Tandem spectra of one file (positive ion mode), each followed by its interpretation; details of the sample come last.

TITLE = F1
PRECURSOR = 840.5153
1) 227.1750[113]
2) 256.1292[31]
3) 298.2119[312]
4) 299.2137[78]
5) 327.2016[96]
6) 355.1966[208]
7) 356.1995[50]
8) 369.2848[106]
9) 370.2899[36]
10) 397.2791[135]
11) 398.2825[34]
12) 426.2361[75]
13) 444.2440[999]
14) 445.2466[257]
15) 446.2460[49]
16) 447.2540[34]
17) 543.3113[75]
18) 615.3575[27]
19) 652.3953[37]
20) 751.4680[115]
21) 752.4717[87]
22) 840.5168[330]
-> Likely formula C39H69N9O11 ([M+H]+, ion C39H70N9O11+). Class: Polypeptides. Elutes at 5.0 min.
Possible structures for C39H69N9O11 [M+H]+ (probability): CCC(C)C(NC(=O)C(N)CC(C)C)C(=O)NC(C)C(=O)NC(C(=O)N1CCCC1C(=O)NC(C(=O)NCC(=O)NC(C(=O)NC(C)C(=O)O)C(C)C)C(C)O)C(C)C, p=22% | something else, p=78%
Fragment ions: 227.1750 C12H23N2O2+ | 369.2848 C19H37N4O3+ | 751.4680 C36H63N8O9+ (C3H7NO2 lost) | 752.4717 C35H62N9O9+ (C4H8O2 lost) | 840.5168 C39H70N9O11+ precursor

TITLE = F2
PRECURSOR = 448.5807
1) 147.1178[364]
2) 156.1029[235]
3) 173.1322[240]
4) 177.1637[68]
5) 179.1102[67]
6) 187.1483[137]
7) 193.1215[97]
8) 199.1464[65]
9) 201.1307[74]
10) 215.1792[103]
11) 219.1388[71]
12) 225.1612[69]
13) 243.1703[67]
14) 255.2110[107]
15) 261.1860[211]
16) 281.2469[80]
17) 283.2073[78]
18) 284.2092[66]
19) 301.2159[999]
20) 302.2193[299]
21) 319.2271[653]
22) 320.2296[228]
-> By mass alone: 173.1322 C13H17+, 156.1029 C8H14NO2+, 147.1178 C11H15+. Elutes at 11.6 min.

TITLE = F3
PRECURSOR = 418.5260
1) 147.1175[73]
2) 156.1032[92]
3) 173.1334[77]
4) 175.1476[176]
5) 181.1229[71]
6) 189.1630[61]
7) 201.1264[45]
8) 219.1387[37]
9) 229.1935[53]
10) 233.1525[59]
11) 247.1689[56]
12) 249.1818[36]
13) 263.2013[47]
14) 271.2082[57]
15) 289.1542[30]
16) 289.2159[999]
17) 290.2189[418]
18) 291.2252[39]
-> By mass alone: 173.1334 C13H17+, 147.1175 C11H15+. Elutes at 12.3 min.

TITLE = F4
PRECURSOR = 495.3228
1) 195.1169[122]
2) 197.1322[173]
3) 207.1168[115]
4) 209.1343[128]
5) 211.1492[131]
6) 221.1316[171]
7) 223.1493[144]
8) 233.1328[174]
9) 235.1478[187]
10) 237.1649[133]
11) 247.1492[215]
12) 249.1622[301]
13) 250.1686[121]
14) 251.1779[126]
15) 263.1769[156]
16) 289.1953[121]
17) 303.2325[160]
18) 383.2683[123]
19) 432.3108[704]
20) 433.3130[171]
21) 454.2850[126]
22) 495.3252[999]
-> Formula candidates: C27H47N2O4S+ (100% of fragment height). Elutes at 13.6 min.

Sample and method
Sample origin: Sorangium cellulosum
MS platform: maXis 4G
Study design: Method development for SPL-MS2, a data acquisition approach for LC-MS2 of myxobacterial extracts, compared with standard auto-MS2. Two Sorangium cellulosum strains were grown in several media, and extracts pooled from three biological replicates were measured in technical triplicate, together with medium blanks.
Medium: H medium
Method: SPL-MS2
Strain: So ce38
Extract: culture extract
Study: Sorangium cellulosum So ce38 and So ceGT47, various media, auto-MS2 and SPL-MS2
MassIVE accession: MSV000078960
